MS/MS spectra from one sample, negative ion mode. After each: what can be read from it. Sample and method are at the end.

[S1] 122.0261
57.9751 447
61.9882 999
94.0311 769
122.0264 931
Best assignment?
Likely inorganic or metal-containing ion. Confidence 0.80. Eluted at 1590 s. CE 53.

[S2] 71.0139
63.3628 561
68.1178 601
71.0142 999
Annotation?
Tentative composition C3H3O2-. Another ion of the same compound would help confirm this. Much of the strong signal is not assigned to this ion. Eluted at 1594 s. CE 53.

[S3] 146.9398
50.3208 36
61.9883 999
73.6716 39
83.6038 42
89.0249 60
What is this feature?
Likely inorganic or metal-containing ion. This scan alone may not settle the call. Confidence 0.77. The spectrum may be mixed. Eluted at 1597 s. CE 53.

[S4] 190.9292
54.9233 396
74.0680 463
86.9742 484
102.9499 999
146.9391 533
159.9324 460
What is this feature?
Likely inorganic or metal-containing ion. Confidence 0.65. Eluted at 1600 s. CE 53.

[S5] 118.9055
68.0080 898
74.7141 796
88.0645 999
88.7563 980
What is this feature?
Likely inorganic or metal-containing ion. This scan alone may not settle the call. Confidence 0.78. Eluted at 1600 s. CE 53.

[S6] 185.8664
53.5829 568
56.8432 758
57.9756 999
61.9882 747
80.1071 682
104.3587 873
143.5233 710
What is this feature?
Likely inorganic or metal-containing ion. This scan alone may not settle the call. Confidence 0.78. Eluted at 1601 s. CE 53.

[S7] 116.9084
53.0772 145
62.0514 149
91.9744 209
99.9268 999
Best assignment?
Likely inorganic or metal-containing ion. Confidence 0.65. The spectrum may be mixed. Eluted at 1603 s. CE 53.

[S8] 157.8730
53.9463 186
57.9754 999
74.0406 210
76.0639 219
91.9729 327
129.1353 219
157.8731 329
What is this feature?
Likely inorganic or metal-containing ion. This scan alone may not settle the call. Confidence 0.78. Eluted at 1604 s. CE 53.

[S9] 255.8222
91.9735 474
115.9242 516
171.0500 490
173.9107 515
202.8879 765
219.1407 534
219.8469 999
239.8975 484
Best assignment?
Likely inorganic or metal-containing ion. Confidence 0.65. Eluted at 1604 s. CE 53.

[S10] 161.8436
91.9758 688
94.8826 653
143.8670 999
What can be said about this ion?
Likely inorganic or metal-containing ion. This scan alone may not settle the call. Confidence 0.78. The spectrum may be mixed. Eluted at 1607 s. CE 53.

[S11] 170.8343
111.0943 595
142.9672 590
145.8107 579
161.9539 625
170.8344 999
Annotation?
Likely inorganic or metal-containing ion. Confidence 0.65. Eluted at 1614 s. CE 53.

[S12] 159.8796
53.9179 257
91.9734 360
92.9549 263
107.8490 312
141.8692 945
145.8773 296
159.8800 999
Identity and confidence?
Likely inorganic or metal-containing ion. Confidence 0.65. Eluted at 1617 s. CE 53.

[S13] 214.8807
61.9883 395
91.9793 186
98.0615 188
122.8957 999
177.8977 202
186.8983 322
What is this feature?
Likely inorganic or metal-containing ion. Confidence 0.80. Eluted at 1617 s. CE 53.

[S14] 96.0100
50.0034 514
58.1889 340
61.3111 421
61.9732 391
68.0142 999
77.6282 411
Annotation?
Tentative composition C4H2NO2-. Much of the strong signal is not assigned to this ion. Eluted at 1617 s. CE 53.

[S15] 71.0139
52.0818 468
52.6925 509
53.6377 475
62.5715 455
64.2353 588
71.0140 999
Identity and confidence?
Tentative composition C3H3O2-. Another ion of the same compound would help confirm this. Much of the strong signal is not assigned to this ion. Eluted at 1621 s. CE 53.

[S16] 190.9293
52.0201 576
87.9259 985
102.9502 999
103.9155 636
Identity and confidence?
Likely inorganic or metal-containing ion. Confidence 0.65. Eluted at 1623 s. CE 53.

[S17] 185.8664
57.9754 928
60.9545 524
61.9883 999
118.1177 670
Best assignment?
Likely inorganic or metal-containing ion. This scan alone may not settle the call. Confidence 0.78. Eluted at 1624 s. CE 53.

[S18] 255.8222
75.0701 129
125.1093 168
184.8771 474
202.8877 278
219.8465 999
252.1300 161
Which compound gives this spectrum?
Likely inorganic or metal-containing ion. Confidence 0.80. Eluted at 1627 s. CE 53.

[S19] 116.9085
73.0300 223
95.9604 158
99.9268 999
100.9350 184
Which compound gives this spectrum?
Likely inorganic or metal-containing ion. Confidence 0.65. The spectrum may be mixed. Eluted at 1627 s. CE 53.

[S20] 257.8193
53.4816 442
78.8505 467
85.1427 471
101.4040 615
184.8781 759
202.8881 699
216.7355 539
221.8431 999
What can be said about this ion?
Likely inorganic or metal-containing ion. This scan alone may not settle the call. Confidence 0.78. Eluted at 1631 s. CE 53.

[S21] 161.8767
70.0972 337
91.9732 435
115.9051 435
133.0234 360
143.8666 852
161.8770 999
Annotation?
Likely inorganic or metal-containing ion. Confidence 0.65. Eluted at 1634 s. CE 53.

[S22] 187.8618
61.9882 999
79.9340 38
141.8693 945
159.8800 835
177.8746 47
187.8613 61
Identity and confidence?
Likely inorganic or metal-containing ion. Confidence 0.80. Eluted at 1637 s. CE 53.

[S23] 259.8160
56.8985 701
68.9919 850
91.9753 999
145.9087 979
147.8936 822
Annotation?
Likely inorganic or metal-containing ion. Confidence 0.65. Eluted at 1638 s. CE 53.

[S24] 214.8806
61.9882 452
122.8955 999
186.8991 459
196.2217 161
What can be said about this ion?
Likely inorganic or metal-containing ion. Confidence 0.80. Eluted at 1640 s. CE 53.

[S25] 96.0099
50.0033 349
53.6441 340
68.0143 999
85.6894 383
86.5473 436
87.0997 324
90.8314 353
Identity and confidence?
Tentative composition C4H2NO2-. Much of the strong signal is not assigned to this ion. Eluted at 1641 s. CE 53.

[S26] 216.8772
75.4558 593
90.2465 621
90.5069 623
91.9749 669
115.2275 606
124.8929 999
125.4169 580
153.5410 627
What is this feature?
Likely inorganic or metal-containing ion. This scan alone may not settle the call. Confidence 0.78. Eluted at 1641 s. CE 53.

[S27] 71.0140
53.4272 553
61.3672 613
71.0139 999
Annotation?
Tentative composition C3H3O2-. Another ion of the same compound would help confirm this. Much of the strong signal is not assigned to this ion. Eluted at 1644 s. CE 53.

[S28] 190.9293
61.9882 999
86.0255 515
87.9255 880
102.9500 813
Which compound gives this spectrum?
Likely inorganic or metal-containing ion. Confidence 0.80. Eluted at 1647 s. CE 53.

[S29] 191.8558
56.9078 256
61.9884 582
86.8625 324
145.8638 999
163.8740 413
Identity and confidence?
Likely inorganic or metal-containing ion. Confidence 0.65. Eluted at 1647 s. CE 53.

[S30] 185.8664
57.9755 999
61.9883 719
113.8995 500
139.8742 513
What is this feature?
Likely inorganic or metal-containing ion. Confidence 0.65. Eluted at 1647 s. CE 53.

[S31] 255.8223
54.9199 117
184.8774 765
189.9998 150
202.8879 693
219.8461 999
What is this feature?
Likely inorganic or metal-containing ion. Confidence 0.65. Eluted at 1650 s. CE 53.

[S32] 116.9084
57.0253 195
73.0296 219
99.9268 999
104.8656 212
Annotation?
Likely inorganic or metal-containing ion. Confidence 0.65. The spectrum may be mixed. Eluted at 1651 s. CE 53.

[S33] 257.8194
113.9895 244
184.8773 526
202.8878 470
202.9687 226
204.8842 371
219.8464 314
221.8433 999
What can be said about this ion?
Likely inorganic or metal-containing ion. Confidence 0.80. Eluted at 1654 s. CE 53.

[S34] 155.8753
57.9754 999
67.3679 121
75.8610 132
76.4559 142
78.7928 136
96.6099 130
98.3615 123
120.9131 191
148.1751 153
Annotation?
Likely inorganic or metal-containing ion. This scan alone may not settle the call. Confidence 0.78. Eluted at 1657 s. CE 53.

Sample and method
Organism or sample type: Rattus norvegicus
MS platform: Thermo Q Exactive Orbitrap
Sample metadata: material: serum; time: 3 weeks treatment; treatment: fluoxetine; dose: 15 mg/kg/day; health: control (group housed); group: Control
Project: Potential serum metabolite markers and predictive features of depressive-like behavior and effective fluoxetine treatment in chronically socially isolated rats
